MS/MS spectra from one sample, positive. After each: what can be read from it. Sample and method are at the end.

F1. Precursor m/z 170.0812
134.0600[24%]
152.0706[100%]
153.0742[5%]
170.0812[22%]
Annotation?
[M+H]+ of C8H11NO3, probably pyridoxine, Cc1ncc(CO)c(CO)c1O. (p = 0.80). Elutes at 0.5 min.
Peaks:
134.0600 = C8H8NO+
152.0706 = C8H10NO2+
170.0812 = precursor
Structure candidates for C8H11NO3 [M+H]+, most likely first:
pyridoxine, Cc1ncc(CO)c(CO)c1O: 0.80
none of these: 0.20

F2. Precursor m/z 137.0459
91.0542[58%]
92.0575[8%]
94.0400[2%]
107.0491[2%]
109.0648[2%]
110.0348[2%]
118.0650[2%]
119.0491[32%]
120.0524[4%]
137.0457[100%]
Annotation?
Composition C5H5N4O+; not identified further. Elutes at 0.5 min.

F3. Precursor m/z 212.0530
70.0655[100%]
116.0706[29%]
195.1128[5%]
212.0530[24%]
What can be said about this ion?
[M+Na]+ of C7H11NO5, probably N-acetyl-dl-glutamic acid, CC(=O)NC(CCC(=O)O)C(=O)O. Class: Carboxylic acids and derivatives. This ion alone may not settle the call. (p = 0.83). Elutes at 0.5 min.
Peaks:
70.0655 = C4H8N+
116.0706 = C5H10NO2+
212.0530 = precursor

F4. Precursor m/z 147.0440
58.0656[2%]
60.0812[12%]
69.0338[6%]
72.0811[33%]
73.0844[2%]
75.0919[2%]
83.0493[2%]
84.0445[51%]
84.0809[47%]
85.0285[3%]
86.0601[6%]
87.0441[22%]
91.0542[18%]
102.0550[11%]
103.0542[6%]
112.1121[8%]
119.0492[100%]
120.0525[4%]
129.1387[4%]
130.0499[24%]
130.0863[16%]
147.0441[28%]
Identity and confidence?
Mass differences fit CO to 119.0492. Fragments with one fitting formula: 103.0542 C8H7+, 91.0542 C7H7+, 86.0601 C4H8NO+, 84.0809 C5H10N+, 84.0445 C4H6NO+, 72.0811 C4H10N+, 69.0338 C4H5O+. No confident formula. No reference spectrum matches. Elutes at 0.5 min.

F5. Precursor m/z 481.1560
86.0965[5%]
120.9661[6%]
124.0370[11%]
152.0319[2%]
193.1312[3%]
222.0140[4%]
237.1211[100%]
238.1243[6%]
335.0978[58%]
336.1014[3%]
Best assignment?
Mass differences fit C6H10O4 to 335.0978. Fragments with one fitting formula: 86.0965 C5H12N+. No confident formula. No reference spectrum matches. Elutes at 0.5 min.

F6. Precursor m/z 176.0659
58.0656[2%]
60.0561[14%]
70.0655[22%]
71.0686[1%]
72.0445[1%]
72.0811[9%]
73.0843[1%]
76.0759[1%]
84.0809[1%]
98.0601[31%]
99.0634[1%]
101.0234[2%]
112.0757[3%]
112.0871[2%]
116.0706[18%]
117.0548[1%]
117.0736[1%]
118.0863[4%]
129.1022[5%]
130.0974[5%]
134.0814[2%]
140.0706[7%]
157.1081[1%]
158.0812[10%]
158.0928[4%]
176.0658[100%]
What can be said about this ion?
Fragments with one fitting formula: 101.0234 C4H5O3+, 98.0601 C5H8NO+. Formula candidates: C5H10N3O4+ (56% of fragment height). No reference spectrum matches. Elutes at 0.5 min.

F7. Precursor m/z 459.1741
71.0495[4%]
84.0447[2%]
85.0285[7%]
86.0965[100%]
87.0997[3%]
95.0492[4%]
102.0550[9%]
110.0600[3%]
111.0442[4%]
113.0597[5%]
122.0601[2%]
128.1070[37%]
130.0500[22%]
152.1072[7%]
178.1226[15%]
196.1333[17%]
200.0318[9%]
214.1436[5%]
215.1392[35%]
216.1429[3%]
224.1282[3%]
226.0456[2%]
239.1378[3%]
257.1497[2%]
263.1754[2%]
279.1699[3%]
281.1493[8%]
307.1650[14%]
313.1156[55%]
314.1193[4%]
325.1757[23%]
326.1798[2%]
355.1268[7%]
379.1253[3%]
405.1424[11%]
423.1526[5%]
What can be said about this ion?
Mass differences fit 3 H2O to 405.1424, C6H10O4 to 313.1156. Fragments with one fitting formula: 152.1072 C9H14NO+, 130.0500 C5H8NO3+, 128.1070 C7H14NO+, 102.0550 C4H8NO2+, 86.0965 C5H12N+, 85.0285 C4H5O2+. Formula candidates: C21H28N2NaO8+ (100% of fragment height). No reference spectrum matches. Elutes at 0.5 min.

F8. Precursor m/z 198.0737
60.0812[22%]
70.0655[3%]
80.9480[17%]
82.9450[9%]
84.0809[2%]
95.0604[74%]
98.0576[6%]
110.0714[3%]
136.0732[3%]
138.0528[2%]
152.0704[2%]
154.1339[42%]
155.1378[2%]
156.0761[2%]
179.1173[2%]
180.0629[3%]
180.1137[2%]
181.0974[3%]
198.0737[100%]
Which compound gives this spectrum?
Tentative composition C7H13NNaO4+. The call may need more than this one scan. Some main peaks are unassigned, so the spectrum may be mixed. Elutes at 0.5 min.

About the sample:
Organism: Escherichia coli
Acquired on: Q Exactive
Study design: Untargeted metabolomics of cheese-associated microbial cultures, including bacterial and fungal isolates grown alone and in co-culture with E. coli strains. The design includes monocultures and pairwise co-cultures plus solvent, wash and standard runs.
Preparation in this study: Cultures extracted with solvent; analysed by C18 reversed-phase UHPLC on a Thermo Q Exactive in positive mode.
Method: C18 RP-UHPLC positive, Q Exactive
Study: cheese cultures - Jan 2018
